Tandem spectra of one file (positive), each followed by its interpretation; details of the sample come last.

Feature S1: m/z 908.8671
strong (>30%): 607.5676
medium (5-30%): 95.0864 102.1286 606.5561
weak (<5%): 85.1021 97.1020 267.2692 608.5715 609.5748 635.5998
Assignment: Composition C57H114NO6+; not identified further. tR 19.5 min. CE 25.

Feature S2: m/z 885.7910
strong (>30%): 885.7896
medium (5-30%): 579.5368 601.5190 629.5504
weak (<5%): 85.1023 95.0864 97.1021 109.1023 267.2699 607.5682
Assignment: By mass alone: 109.1023 C8H13+, 97.1021 C7H13+, 95.0864 C7H11+, 85.1023 C6H13+. tR 19.4 min. CE 25.

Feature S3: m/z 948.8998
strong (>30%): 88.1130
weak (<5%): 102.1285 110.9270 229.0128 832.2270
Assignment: Ion formula probably C60H118NO6+. Class: Glycerolipids. tR 19.5 min. CE 25.

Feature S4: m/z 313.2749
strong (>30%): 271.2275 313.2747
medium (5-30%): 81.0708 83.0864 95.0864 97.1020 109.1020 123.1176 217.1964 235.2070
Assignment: Composition C19H37O3+; not identified further. Possibly formed in the source. tR 19.5 min. CE 25.
Peak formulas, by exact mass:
  81.0708: C6H9+
  83.0864: C6H11+
  95.0864: C7H11+
  97.1020: C7H13+
  109.1020: C8H13+
  123.1176: C9H15+
  217.1964: C16H25+ loss of C3H12O3
  235.2070: C16H27O+ loss of C3H10O2
  313.2747: precursor

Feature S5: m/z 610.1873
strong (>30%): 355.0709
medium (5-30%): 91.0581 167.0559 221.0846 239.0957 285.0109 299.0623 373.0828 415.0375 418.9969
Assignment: Likely siloxane background ion. tR 19.4 min. CE 25.

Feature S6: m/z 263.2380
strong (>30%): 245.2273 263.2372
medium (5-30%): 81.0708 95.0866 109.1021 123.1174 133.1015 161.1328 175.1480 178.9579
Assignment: Precursor loses H2O to 245.2273. By mass alone: 123.1174 C9H15+, 109.1021 C8H13+, 95.0866 C7H11+, 81.0708 C6H9+. tR 19.4 min. CE 25.

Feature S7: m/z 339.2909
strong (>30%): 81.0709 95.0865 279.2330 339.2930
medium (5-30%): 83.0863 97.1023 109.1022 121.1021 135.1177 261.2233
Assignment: Composition C21H39O3+; not identified further. Possibly formed in the source. tR 19.5 min. CE 25.
Peak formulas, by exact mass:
  81.0709: C6H9+
  83.0863: C6H11+
  95.0865: C7H11+
  97.1023: C7H13+
  109.1022: C8H13+
  121.1021: C9H13+
  135.1177: C10H15+
  261.2233: C18H29O+ loss of C3H10O2
  339.2930: precursor

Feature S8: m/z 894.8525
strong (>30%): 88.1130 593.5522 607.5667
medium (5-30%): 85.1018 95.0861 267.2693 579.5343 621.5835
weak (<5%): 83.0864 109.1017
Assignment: Composition C56H112NO6+; not identified further. tR 19.4 min. CE 25.

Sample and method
Organism or sample type: Mus musculus
Mass spectrometer: Thermo Q Exactive Plus Orbitrap
This injection: method: positive mode, reversed phase C18; time: 16 weeks; genotype: LBP overexpression knock-in (LBP KI/KI); material: liver; treatment: normal diet; chromatography: Reversed phase; ACQUITY UPLC CSH C18 (100 x 2.1mm,1.7um)
Title: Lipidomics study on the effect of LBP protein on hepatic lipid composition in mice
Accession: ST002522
